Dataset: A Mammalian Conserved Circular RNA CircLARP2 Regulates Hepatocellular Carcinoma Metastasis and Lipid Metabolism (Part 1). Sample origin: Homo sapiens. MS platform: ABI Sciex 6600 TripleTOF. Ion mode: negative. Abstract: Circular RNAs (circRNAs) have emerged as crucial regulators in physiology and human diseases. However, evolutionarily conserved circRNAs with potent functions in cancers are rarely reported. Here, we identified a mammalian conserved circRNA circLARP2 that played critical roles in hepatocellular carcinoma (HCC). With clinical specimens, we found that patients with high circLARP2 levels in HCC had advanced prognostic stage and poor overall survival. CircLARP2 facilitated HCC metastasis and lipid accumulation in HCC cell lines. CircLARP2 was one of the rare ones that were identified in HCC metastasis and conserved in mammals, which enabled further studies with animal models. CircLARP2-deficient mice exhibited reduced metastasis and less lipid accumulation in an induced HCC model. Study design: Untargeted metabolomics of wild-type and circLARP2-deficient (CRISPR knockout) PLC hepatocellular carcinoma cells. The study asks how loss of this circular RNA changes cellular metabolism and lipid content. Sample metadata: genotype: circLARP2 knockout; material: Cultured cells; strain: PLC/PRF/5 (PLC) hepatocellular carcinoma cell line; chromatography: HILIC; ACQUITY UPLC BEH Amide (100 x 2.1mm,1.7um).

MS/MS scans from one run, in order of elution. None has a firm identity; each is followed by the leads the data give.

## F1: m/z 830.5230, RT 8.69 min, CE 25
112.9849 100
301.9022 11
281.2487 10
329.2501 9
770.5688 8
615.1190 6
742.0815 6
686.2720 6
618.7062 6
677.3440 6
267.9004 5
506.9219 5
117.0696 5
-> Tentative composition C43H77NO12P-. This ion alone may not settle the call. Some main peaks are unassigned, so the spectrum may be mixed.

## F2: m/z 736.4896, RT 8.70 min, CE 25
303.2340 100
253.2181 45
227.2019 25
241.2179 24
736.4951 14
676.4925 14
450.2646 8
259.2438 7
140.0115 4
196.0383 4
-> Formula: undetermined. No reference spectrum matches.

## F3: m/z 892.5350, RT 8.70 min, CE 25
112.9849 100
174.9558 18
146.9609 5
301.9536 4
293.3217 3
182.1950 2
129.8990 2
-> The ion is C46H80NNaO12P-. This ion alone may not settle the call.

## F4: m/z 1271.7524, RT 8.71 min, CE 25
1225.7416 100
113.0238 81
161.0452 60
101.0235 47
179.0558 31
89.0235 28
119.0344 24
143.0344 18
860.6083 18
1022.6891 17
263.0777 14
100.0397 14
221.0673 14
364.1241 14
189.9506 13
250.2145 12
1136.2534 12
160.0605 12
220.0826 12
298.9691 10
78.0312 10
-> The ion is C61H111N2O25-. Likely class: Sphingolipids.
Annotated peaks: 100.0397 C4H6NO2-; 113.0238 C5H5O3-; 119.0344 C4H7O4-; 161.0452 C6H9O5-; 179.0558 C6H11O6-; 220.0826 C8H14NO6-; 221.0673 C8H13O7-; 263.0777 C10H15O8-; 1022.6891 C49H100NO20-

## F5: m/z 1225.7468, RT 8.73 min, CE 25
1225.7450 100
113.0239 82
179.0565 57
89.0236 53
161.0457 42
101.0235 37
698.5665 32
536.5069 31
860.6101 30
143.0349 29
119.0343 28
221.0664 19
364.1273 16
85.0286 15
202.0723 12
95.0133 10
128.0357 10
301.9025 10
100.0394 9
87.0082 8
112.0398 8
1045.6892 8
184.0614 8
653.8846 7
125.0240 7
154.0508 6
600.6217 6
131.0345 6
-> [M-H]- of C60H110N2O23; a weak lead is CCCCCCCCCCCCCC=CC(O)C(COC1OC(CO)C(OC2OC(CO)C(OC3OC(CO)C(O)C(O)C3NC(C)=O)C(OC3OC(CO)C(O)C(O)C3O)C2O)C(O)C1O)NC(=O)CCCCCCCCCCCCCCC or something close to it. Likely class: Sphingolipids.
Annotated peaks: 87.0082 C3H3O3-; 95.0133 C5H3O2-; 112.0398 C5H6NO2-; 113.0239 C5H5O3-; 125.0240 C6H5O3-; 128.0357 C5H6NO3-; 131.0345 C5H7O4-; 143.0349 C6H7O4-; 154.0508 C7H8NO3-; 161.0457 C6H9O5-; 179.0565 C6H11O6-; 184.0614 C8H10NO4-; 202.0723 C8H12NO5-; 221.0664 C8H13O7-; 364.1273 C29H16-•; 1225.7450 C60H109N2O23- precursor

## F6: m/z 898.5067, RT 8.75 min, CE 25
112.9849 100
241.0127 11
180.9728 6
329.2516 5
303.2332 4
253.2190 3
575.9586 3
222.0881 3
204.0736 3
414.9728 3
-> A weak lead: PS 36:3, C42H76NO10P, [M+CF3COO]-. This ion alone may not settle the call.
Annotated peaks: 180.9728 CH4F2O6P-; 329.2516 C19H34FO3-

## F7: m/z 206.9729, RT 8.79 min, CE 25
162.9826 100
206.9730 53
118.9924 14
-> Reads as inorganic or metal-containing ion.

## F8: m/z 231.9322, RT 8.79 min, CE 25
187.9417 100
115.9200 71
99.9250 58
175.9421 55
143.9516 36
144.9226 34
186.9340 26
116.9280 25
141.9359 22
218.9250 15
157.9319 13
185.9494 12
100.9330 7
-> Reads as inorganic or metal-containing ion.

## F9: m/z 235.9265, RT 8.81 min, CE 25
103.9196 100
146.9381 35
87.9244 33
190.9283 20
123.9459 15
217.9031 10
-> Reads as inorganic or metal-containing ion.

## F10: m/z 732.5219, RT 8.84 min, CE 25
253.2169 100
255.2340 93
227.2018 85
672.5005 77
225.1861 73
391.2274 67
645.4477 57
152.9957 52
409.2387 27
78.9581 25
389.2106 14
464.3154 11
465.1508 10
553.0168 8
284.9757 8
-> Tentative composition C39H75NO9P-.
Annotated peaks: 152.9957 C3H6O5P-; 225.1861 C14H25O2-; 227.2018 C14H27O2-; 255.2340 C16H31O2-; 389.2106 C19H34O6P-; 391.2274 C19H36O6P-; 464.3154 C23H47NO6P-; 672.5005 C37H71NO7P- loss of C2H4O2

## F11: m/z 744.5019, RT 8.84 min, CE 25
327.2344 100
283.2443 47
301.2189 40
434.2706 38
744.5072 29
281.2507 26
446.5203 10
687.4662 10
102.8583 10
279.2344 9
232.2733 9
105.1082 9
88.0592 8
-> A weak lead: PE O-38:8, C43H72NO7P, [M-H]-.
Annotated peaks: 279.2344 C18H31O2-; 283.2443 C21H31-; 301.2189 C20H29O2-; 327.2344 C22H31O2-; 434.2706 C28H36NO3-; 744.5072 C43H71NO7P- precursor

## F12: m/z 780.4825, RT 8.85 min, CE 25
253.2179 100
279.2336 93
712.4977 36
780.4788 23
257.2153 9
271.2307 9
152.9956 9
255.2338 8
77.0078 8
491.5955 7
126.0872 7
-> Probably PS 34:2, C40H74NO10P, as [M+Na-2H]-. This ion alone may not settle the call.
Annotated peaks: 253.2179 C16H29O2-; 255.2338 C16H31O2-; 279.2336 C18H31O2-; 780.4788 C40H72NNaO10P- precursor

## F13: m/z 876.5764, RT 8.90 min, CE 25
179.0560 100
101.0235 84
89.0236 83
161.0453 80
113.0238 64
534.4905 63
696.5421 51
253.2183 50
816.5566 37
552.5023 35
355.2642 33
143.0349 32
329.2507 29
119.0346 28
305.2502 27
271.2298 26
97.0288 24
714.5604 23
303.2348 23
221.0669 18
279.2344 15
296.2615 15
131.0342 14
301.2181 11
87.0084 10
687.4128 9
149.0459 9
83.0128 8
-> Ion C49H83NO10P-, likely [M+HCOO]- of C48H82NO8P; structure open. Likely class: Glycerophospholipids. A better scan would help confirm this. The spectrum may be mixed.
Annotated peaks: 87.0084 C3H3O3-; 113.0238 C5H5O3-; 119.0346 C4H7O4-; 143.0349 C6H7O4-; 149.0459 C5H9O5-; 161.0453 C6H9O5-; 179.0560 C6H11O6-; 221.0669 C8H13O7-; 253.2183 C16H29O2-; 279.2344 C18H31O2-; 301.2181 C20H29O2-; 303.2348 C20H31O2-; 305.2502 C20H33O2-; 534.4905 C34H64NO3-; 552.5023 C34H66NO4-; 714.5604 C44H77NO4P- loss of C5H6O6; 816.5566 C47H79NO8P- loss of C2H4O2

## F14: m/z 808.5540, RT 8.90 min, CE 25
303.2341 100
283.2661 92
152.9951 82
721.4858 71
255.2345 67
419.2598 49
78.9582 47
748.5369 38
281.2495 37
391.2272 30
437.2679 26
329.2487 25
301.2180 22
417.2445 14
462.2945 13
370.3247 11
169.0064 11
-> Ion C45H79NO9P-, likely [M+HCOO]- of C44H78NO7P; structure open. Likely class: Glycerophospholipids. A better scan would help confirm this. The spectrum may be mixed.
Annotated peaks: 169.0064 C7H6O3P-; 255.2345 C16H31O2-; 281.2495 C18H33O2-; 283.2661 C18H35O2-; 301.2180 C20H29O2-; 303.2341 C20H31O2-; 329.2487 C22H33O2-; 391.2272 C19H36O6P-; 417.2445 C28H33O3-; 419.2598 C28H35O3-; 437.2679 C21H42O7P-; 721.4858 C44H68NO5P-•

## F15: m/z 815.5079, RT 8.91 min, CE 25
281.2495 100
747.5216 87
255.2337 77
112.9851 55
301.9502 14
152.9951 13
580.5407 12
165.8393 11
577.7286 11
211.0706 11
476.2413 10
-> Tentative composition C41H77NaO12P-.
Annotated peaks: 112.9851 C2H2NaO4-; 255.2337 C16H31O2-; 281.2495 C18H33O2-; 747.5216 C40H76O10P- loss of CHNaO2
